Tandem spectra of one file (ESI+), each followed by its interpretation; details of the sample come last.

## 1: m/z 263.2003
67.055 | 24 = C5H7+; 79.054 | 23 = C6H7+; 81.070 | 39 = C6H9+; 93.070 | 42 = C7H9+; 95.049 | 16 = C6H7O+; 95.086 | 39 = C7H11+; 105.034 | 32 = C7H5O+; 107.086 | 40 = C8H11+; 109.065 | 16 = C7H9O+; 109.101 | 23 = C8H13+; 119.086 | 20 = C9H11+; 121.101 | 79 = C9H13+; 133.101 | 20 = C10H13+; 135.117 | 35 = C10H15+; 147.117 | 16 = C11H15+; 149.133 | 23 = C11H17+; 163.112 | 24 = C11H15O+; 263.201 | 100 = precursor
Tentatively the lipid FA 17:3;O (C17H28O3, [M+H-H2O]+). Confidence 0.55. Elutes at 4.9 min.

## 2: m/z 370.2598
67.055 | 17 = C5H7+; 69.070 | 12 = C5H9+; 81.070 | 17 = C6H9+; 93.070 | 14 = C7H9+; 95.086 | 24 = C7H11+; 107.086 | 16 = C8H11+; 109.102 | 22 = C8H13+; 119.086 | 13 = C9H11+; 121.101 | 11 = C9H13+; 125.096 | 11 = C8H13O+; 132.012 | 30; 133.101 | 12 = C10H13+; 229.075 | 11; 310.184 | 22; 324.198 | 19; 334.239 | 11 = C20H32NO3+; 352.249 | 30 = C20H34NO4+; 370.260 | 100 = precursor
Best ion formula, uncertain: C20H36NO5+. Confidence 0.76. Elutes at 4.9 min.

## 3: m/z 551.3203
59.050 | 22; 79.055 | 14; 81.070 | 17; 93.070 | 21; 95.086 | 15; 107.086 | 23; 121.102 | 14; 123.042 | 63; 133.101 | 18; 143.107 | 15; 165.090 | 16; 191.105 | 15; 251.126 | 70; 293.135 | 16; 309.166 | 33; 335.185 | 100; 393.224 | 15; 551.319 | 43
Low-mass fragments fit 143.107 C8H15O2+, 133.101 C10H13+, 121.102 C9H13+, 107.086 C8H11+, 95.086 C7H11+, 93.070 C7H9+, 81.070 C6H9+, 79.055 C6H7+, 59.050 C3H7O+. Elutes at 4.9 min.

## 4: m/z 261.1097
81.070 | 7 = C6H9+; 93.070 | 7 = C7H9+; 95.085 | 8 = C7H11+; 105.070 | 7 = C8H9+; 107.086 | 7 = C8H11+; 119.086 | 9 = C9H11+; 121.102 | 7 = C9H13+; 123.117 | 5 = C9H15+; 124.112 | 5; 131.085 | 5 = C10H11+; 133.101 | 8 = C10H13+; 145.102 | 7 = C11H13+; 147.117 | 7 = C11H15+; 159.117 | 8 = C12H15+; 175.112 | 5 = C12H15O+; 243.174 | 5; 243.211 | 5; 261.110 | 100 = precursor
Best ion formula, uncertain: C13H18NaO4+. Confidence 0.57. Elutes at 4.9 min.

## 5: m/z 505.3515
59.050 | 34 = C3H7O+; 67.055 | 30 = C5H7+; 71.050 | 38 = C4H7O+; 81.070 | 66 = C6H9+; 83.086 | 38 = C6H11+; 85.065 | 31 = C5H9O+; 93.070 | 75 = C7H9+; 95.085 | 66 = C7H11+; 99.044 | 36 = C5H7O2+; 105.070 | 32 = C8H9+; 107.086 | 100 = C8H11+; 109.101 | 65 = C8H13+; 121.101 | 35 = C9H13+; 123.081 | 31 = C8H11O+; 125.096 | 97 = C8H13O+; 127.112 | 81 = C8H15O+; 147.117 | 31 = C11H15+; 149.133 | 32 = C11H17+
Ion C30H49O6+, likely [M+H]+ of C30H48O6; structure open. A better scan would help confirm this. Confidence 0.81. Elutes at 4.9 min.

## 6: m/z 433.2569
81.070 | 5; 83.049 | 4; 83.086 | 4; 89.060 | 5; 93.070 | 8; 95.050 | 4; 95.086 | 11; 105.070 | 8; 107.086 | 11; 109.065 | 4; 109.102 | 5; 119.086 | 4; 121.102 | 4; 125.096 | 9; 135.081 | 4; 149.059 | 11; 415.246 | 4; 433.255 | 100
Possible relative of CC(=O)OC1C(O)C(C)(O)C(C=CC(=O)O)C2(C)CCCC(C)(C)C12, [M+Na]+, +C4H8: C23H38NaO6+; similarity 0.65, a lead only. Candidate ion formulas, none certain: C25H37O6+ 0.69; C23H38NaO6+ 0.08. Under C25H37O6+: fragment formulas: 149.059 C9H9O2+, 135.081 C9H11O+, 125.096 C8H13O+, 121.102 C9H13+, 119.086 C9H11+, 109.102 C8H13+, 109.065 C7H9O+, 107.086 C8H11+, 105.070 C8H9+, 95.086 C7H11+, 95.050 C6H7O+, 93.070 C7H9+, 83.086 C6H11+, 83.049 C5H7O+, 81.070 C6H9+. Losses from the precursor: H2O to 415.246. Elutes at 5.0 min.

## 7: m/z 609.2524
71.050 | 16 = C4H7O+; 79.055 | 18 = C6H7+; 91.054 | 21 = C7H7+; 95.049 | 22 = C6H7O+; 105.070 | 39 = C8H9+; 117.070 | 27 = C9H9+; 119.086 | 20 = C9H11+; 128.063 | 18 = C10H8+•; 129.070 | 29 = C10H9+; 141.070 | 24 = C11H9+; 143.086 | 100 = C11H11+; 144.093 | 19 = C11H12+•; 169.101 | 46 = C13H13+; 227.143 | 53 = C16H19O+; 369.166 | 22; 489.210 | 33 = C24H34NaO9+; 549.232 | 66 = C26H38NaO11+; 609.252 | 85 = precursor
Ion C28H42NaO13+, likely [M+Na]+ of C28H42O13; structure open. Confidence 0.85. Elutes at 5.0 min.

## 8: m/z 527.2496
71.049 | 19 = C4H7O+; 79.054 | 26 = C6H7+; 91.054 | 18 = C7H7+; 95.049 | 77 = C6H7O+; 105.070 | 32 = C8H9+; 107.086 | 17 = C8H11+; 117.070 | 31 = C9H9+; 128.062 | 15 = C10H8+•; 129.070 | 32 = C10H9+; 131.086 | 25 = C10H11+; 141.070 | 24 = C11H9+; 143.086 | 89 = C11H11+; 157.102 | 23 = C12H13+; 169.102 | 65 = C13H13+; 183.117 | 16 = C14H15+; 185.133 | 24 = C14H17+; 209.133 | 16 = C16H17+; 227.144 | 100 = C16H19O+
Ion C26H39O11+, likely [M+H]+ of C26H38O11; structure open. Confidence 0.89. Elutes at 5.0 min.

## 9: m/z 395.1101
69.070 | 5 = C5H9+; 71.049 | 6 = C4H7O+; 81.070 | 6 = C6H9+; 93.070 | 14 = C7H9+; 95.086 | 18 = C7H11+; 99.044 | 37 = C5H7O2+; 105.070 | 6 = C8H9+; 107.086 | 14 = C8H11+; 109.101 | 10 = C8H13+; 111.081 | 7 = C7H11O+; 119.085 | 6 = C9H11+; 125.096 | 17 = C8H13O+; 127.112 | 7 = C8H15O+; 166.122 | 6; 233.079 | 27 = C11H14NaO4+; 335.221 | 13; 377.230 | 7; 395.111 | 100 = precursor
Likely COc1cc(C(=O)C2(C)OC2(C)C(=O)c2ccc(O)c(OC)c2)ccc1O or a close isomer (C20H20O7, [M+Na]+). Confidence 0.72. Elutes at 5.0 min.
Chance of each structure for C20H20O7 [M+Na]+: COc1cc(C(=O)C2(C)OC2(C)C(=O)c2ccc(O)c(OC)c2)ccc1O (19%); something else (81%)

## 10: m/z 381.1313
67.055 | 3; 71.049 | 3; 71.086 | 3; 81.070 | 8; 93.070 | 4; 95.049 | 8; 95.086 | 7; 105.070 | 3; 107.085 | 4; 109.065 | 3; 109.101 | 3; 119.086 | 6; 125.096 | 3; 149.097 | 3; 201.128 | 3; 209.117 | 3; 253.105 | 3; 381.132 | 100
Low-mass fragments fit 149.097 C10H13O+, 125.096 C8H13O+, 119.086 C9H11+, 109.101 C8H13+, 109.065 C7H9O+, 107.085 C8H11+, 105.070 C8H9+, 95.086 C7H11+, 95.049 C6H7O+, 93.070 C7H9+, 81.070 C6H9+, 71.086 C5H11+, 71.049 C4H7O+, 67.055 C5H7+. Elutes at 5.0 min.

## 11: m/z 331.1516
71.086 | 2 = C5H11+; 81.070 | 2 = C6H9+; 95.049 | 2 = C6H7O+; 95.086 | 5 = C7H11+; 99.081 | 2 = C6H11O+; 105.034 | 2 = C7H5O+; 105.070 | 2 = C8H9+; 107.085 | 3 = C8H11+; 109.065 | 3 = C7H9O+; 109.101 | 3 = C8H13+; 119.086 | 3 = C9H11+; 121.101 | 2 = C9H13+; 149.060 | 11 = C9H9O2+; 149.097 | 2 = C10H13O+; 215.105 | 10 = C12H16NaO2+; 313.182 | 2; 313.218 | 2; 331.152 | 100 = precursor
Best ion formula, uncertain: C17H24NaO5+. Confidence 0.83. Elutes at 5.0 min.

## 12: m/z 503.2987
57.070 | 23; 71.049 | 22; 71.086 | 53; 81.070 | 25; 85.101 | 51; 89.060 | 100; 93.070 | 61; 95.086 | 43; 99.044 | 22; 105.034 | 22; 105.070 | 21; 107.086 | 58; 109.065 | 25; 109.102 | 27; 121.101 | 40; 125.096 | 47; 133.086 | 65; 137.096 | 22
Candidate ion formulas, none certain: C29H43O7+ 0.25. Low-mass fragments fit 137.096 C9H13O+, 133.086 C6H13O3+, 125.096 C8H13O+, 121.101 C9H13+, 109.102 C8H13+, 109.065 C7H9O+, 107.086 C8H11+, 105.070 C8H9+, 99.044 C5H7O2+, 95.086 C7H11+, 93.070 C7H9+, 89.060 C4H9O2+, 85.101 C6H13+, 81.070 C6H9+, 71.086 C5H11+, 71.049 C4H7O+, 57.070 C4H9+. Elutes at 5.0 min.

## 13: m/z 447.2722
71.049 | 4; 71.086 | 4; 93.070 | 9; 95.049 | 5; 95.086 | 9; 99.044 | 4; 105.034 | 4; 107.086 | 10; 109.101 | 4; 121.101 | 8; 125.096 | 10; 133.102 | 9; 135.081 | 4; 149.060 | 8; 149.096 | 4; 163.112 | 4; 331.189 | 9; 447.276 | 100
Low-mass fragments fit 149.096 C10H13O+, 135.081 C9H11O+, 133.102 C10H13+, 125.096 C8H13O+, 121.101 C9H13+, 109.101 C8H13+, 107.086 C8H11+, 99.044 C5H7O2+, 95.086 C7H11+, 95.049 C6H7O+, 93.070 C7H9+, 71.086 C5H11+, 71.049 C4H7O+. Elutes at 5.0 min.

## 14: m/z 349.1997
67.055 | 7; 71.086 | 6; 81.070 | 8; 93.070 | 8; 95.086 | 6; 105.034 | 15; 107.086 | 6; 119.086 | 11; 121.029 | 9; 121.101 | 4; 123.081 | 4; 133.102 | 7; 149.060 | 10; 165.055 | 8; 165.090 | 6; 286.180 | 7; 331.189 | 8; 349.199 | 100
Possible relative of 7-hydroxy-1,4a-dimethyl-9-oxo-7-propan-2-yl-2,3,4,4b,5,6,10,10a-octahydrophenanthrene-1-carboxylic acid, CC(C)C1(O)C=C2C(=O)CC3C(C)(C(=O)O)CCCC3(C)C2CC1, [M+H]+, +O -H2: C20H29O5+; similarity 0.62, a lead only. Losses from the precursor: H2O to 331.189. Low-mass fragments fit 133.102 C10H13+, 123.081 C8H11O+, 119.086 C9H11+, 107.086 C8H11+, 95.086 C7H11+, 93.070 C7H9+, 81.070 C6H9+, 71.086 C5H11+, 67.055 C5H7+. Elutes at 5.0 min.

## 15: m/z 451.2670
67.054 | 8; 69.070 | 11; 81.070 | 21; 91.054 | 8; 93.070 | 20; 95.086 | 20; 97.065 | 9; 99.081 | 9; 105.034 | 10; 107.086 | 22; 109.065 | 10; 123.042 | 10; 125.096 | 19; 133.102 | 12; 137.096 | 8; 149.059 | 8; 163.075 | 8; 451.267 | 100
Low-mass fragments fit 137.096 C9H13O+, 133.102 C10H13+, 125.096 C8H13O+, 109.065 C7H9O+, 107.086 C8H11+, 99.081 C6H11O+, 97.065 C6H9O+, 95.086 C7H11+, 93.070 C7H9+, 91.054 C7H7+, 81.070 C6H9+, 69.070 C5H9+, 67.054 C5H7+. Elutes at 5.0 min.

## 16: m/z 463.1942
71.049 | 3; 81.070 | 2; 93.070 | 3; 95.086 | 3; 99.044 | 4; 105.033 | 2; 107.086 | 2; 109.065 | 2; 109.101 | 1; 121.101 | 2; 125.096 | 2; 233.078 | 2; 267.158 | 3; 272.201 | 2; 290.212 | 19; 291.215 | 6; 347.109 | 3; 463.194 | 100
Best ion formula, uncertain: C22H32NaO9+. A better scan would help confirm this. Elutes at 5.0 min.

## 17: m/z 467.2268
59.050 | 9 = C3H7O+; 67.055 | 5 = C5H7+; 69.070 | 5 = C5H9+; 81.070 | 13 = C6H9+; 91.054 | 5 = C7H7+; 93.070 | 5 = C7H9+; 95.049 | 33 = C6H7O+; 95.086 | 11 = C7H11+; 99.044 | 5 = C5H7O2+; 101.060 | 100 = C5H9O2+; 105.070 | 10 = C8H9+; 117.070 | 9 = C9H9+; 119.086 | 8 = C9H11+; 123.042 | 12; 125.096 | 8 = C8H13O+; 143.086 | 5 = C11H11+; 145.101 | 9 = C11H13+; 227.144 | 9 = C16H19O+
Ion C24H35O9+, likely [M+H]+ of C24H34O9; structure open. Confidence 0.75. Elutes at 5.0 min.

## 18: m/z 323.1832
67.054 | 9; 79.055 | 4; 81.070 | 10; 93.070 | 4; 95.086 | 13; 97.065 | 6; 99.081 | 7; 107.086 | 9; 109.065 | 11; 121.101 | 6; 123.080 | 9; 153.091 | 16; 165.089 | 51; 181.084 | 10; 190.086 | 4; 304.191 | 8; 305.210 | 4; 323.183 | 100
Candidate ion formulas, none certain: C16H28NaO5+ 0.09. Low-mass fragments fit 109.065 C7H9O+, 107.086 C8H11+, 99.081 C6H11O+, 97.065 C6H9O+, 95.086 C7H11+, 93.070 C7H9+, 81.070 C6H9+, 79.055 C6H7+, 67.054 C5H7+. Elutes at 5.0 min.

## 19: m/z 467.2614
59.050 | 9 = C3H7O+; 67.055 | 5 = C5H7+; 81.070 | 10 = C6H9+; 83.049 | 4 = C5H7O+; 93.070 | 4 = C7H9+; 95.049 | 26 = C6H7O+; 97.065 | 5 = C6H9O+; 101.060 | 100 = C5H9O2+; 105.070 | 5 = C8H9+; 107.086 | 8 = C8H11+; 109.101 | 4 = C8H13+; 119.086 | 5 = C9H11+; 123.042 | 5 = C5H8NaO2+; 145.101 | 4 = C11H13+; 156.076 | 5; 169.101 | 5 = C13H13+; 227.145 | 5; 467.255 | 17
Best ion formula, uncertain: C23H40NaO8+. Another ion of the same compound would help confirm this. Confidence 0.75. Elutes at 5.0 min.

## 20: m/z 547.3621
55.055 | 2 = C4H7+; 57.070 | 3 = C4H9+; 71.086 | 4 = C5H11+; 81.070 | 3 = C6H9+; 83.086 | 8 = C6H11+; 85.102 | 4 = C6H13+; 89.060 | 15; 107.086 | 2 = C8H11+; 111.081 | 3 = C7H11O+; 119.086 | 3 = C9H11+; 125.096 | 4 = C8H13O+; 133.086 | 4; 172.887 | 2; 175.098 | 4; 213.113 | 3 = C11H17O4+; 405.651 | 2; 431.282 | 3; 547.364 | 100 = precursor
Best ion formula, uncertain: C32H51O7+. A better scan would help confirm this. Confidence 0.74. Elutes at 5.0 min.
Chance of each structure for C32H50O7 [M+H]+: CC(=O)OC(CC(C)C1=C2CC(O)C3C4(C)CCC(=O)C(C)(C)C4CCC3(C)C2(C)CC1OO)C1OC1(C)C (13%); something else (87%)

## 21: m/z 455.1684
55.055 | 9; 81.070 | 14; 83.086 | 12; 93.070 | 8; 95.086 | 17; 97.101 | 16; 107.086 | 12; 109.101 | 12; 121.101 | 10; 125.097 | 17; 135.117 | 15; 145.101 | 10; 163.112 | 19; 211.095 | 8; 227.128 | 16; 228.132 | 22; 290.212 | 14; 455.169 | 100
Low-mass fragments fit 163.112 C11H15O+, 145.101 C11H13+, 135.117 C10H15+, 125.097 C8H13O+, 121.101 C9H13+, 109.101 C8H13+, 107.086 C8H11+, 97.101 C7H13+, 95.086 C7H11+, 93.070 C7H9+, 83.086 C6H11+, 81.070 C6H9+, 55.055 C4H7+. Elutes at 5.0 min.

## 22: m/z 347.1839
71.086 | 6 = C5H11+; 81.070 | 16 = C6H9+; 93.070 | 13 = C7H9+; 95.049 | 5 = C6H7O+; 95.086 | 17 = C7H11+; 107.086 | 13 = C8H11+; 109.102 | 10 = C8H13+; 119.086 | 10 = C9H11+; 121.101 | 6 = C9H13+; 123.081 | 9 = C8H11O+; 127.112 | 9 = C8H15O+; 131.085 | 10 = C10H11+; 133.102 | 10 = C10H13+; 135.117 | 6 = C10H15+; 159.117 | 6 = C12H15+; 329.176 | 8; 329.247 | 5; 347.183 | 100 = precursor
Ion C18H28NaO5+, likely [M+Na]+ of C18H28O5; structure open. Confidence 0.73. Elutes at 5.1 min.

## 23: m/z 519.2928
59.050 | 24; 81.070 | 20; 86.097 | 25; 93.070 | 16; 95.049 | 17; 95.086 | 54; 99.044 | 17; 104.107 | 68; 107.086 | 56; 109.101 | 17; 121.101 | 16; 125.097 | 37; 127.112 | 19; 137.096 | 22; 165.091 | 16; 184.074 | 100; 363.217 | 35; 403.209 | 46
Low-mass fragments fit 137.096 C9H13O+, 127.112 C8H15O+, 125.097 C8H13O+, 121.101 C9H13+, 109.101 C8H13+, 107.086 C8H11+, 104.107 C5H14NO+, 99.044 C5H7O2+, 95.086 C7H11+, 95.049 C6H7O+, 93.070 C7H9+, 86.097 C5H12N+, 81.070 C6H9+, 59.050 C3H7O+. Elutes at 5.1 min.

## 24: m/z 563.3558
79.054 | 3 = C6H7+; 81.070 | 4 = C6H9+; 83.050 | 2 = C5H7O+; 105.034 | 3 = C7H5O+; 107.086 | 3 = C8H11+; 119.086 | 3 = C9H11+; 123.042 | 2 = C5H8NaO2+; 125.096 | 4 = C8H13O+; 135.081 | 3 = C9H11O+; 149.060 | 3 = C9H9O2+; 279.159 | 2 = C16H23O4+; 337.200 | 3; 361.237 | 3 = C22H33O4+; 363.216 | 8; 421.259 | 3 = C24H37O6+; 447.273 | 23 = C24H40NaO6+; 505.315 | 9; 563.358 | 100 = precursor
Best ion formula, uncertain: C30H52NaO8+. Confidence 0.57. Elutes at 5.1 min.

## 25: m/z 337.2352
67.055 | 3 = C5H7+; 69.070 | 5 = C5H9+; 71.086 | 6 = C5H11+; 81.070 | 6 = C6H9+; 93.070 | 6 = C7H9+; 95.086 | 9 = C7H11+; 99.080 | 4 = C6H11O+; 107.086 | 7 = C8H11+; 109.101 | 4 = C8H13+; 121.101 | 5 = C9H13+; 125.096 | 2 = C8H13O+; 149.133 | 4 = C11H17+; 167.107 | 5 = C10H15O2+; 168.139 | 7; 209.078 | 8 = C9H14NaO4+; 301.216 | 3; 319.226 | 6; 337.236 | 100 = precursor
Best ion formula, uncertain: C18H34NaO4+. Confidence 0.56. Elutes at 5.1 min.

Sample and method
Organism: Homo sapiens
Mass spectrometer: Q Exactive
Run details: swab type: S2; extract: 50% ethanol; material: feces; method: C18 RP-UHPLC Q Exactive positive
Study: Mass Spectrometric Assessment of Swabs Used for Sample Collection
